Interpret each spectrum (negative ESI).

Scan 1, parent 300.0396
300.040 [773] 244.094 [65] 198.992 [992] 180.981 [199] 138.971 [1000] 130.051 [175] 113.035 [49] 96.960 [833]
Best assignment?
Likely N-Acetylglucosamine 6-sulfate, CC(=O)NC1C(O)OC(COS(=O)(=O)O)C(O)C1O (C8H15NO9S, [M-H]-). Confidence 0.71.
Chance of each structure for C8H15NO9S [M-H]-: 71% N-Acetylglucosamine 6-sulfate, CC(=O)NC1C(O)OC(COS(=O)(=O)O)C(O)C1O; 3% N-Acetylgalactosamine 6-sulfate, CC(=O)NC(C=O)C(O)C(O)C(O)COS(=O)(=O)O; 26% not listed
Annotated peaks: 96.960: HO4S- hydrogen sulfate; 130.051: C5H8NO3-; 138.971: C2H3O5S-; 180.981: C4H5O6S-; 198.992: C4H7O7S-; 300.040: C8H14NO9S- (precursor)

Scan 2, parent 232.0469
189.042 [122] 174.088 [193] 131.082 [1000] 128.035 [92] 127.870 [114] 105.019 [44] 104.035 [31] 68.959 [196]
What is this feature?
Precursor loses HNCO to 189.042.

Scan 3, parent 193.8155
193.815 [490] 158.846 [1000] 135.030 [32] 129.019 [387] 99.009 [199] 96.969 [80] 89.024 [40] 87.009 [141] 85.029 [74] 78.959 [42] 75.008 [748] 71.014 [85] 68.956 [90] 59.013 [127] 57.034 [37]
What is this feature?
Unknown.

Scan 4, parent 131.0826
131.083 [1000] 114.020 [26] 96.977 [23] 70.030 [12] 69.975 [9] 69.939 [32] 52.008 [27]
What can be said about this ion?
Likely formula C5H12N2O2 ([M-H]-, ion C5H11N2O2-).

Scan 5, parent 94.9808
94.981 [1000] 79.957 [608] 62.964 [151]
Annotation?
Likely Methanesulfonic acid, CS(=O)(=O)O (CH4O3S, [M-H]-). Confidence 0.71.
Chance of each structure for CH4O3S [M-H]-: 71% Methanesulfonic acid, CS(=O)(=O)O; 29% not listed

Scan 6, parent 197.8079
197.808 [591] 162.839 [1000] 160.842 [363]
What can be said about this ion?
Reads as inorganic or metal-containing ion. Confidence 0.65.

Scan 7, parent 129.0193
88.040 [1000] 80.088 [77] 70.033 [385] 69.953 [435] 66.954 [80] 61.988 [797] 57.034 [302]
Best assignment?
Ion formula C5H5O4-; adduct and structure open. Much of the strong signal is not assigned to this ion.

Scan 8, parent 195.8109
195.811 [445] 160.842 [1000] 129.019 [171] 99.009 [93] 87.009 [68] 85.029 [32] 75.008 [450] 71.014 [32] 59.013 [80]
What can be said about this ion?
No confident match or formula.
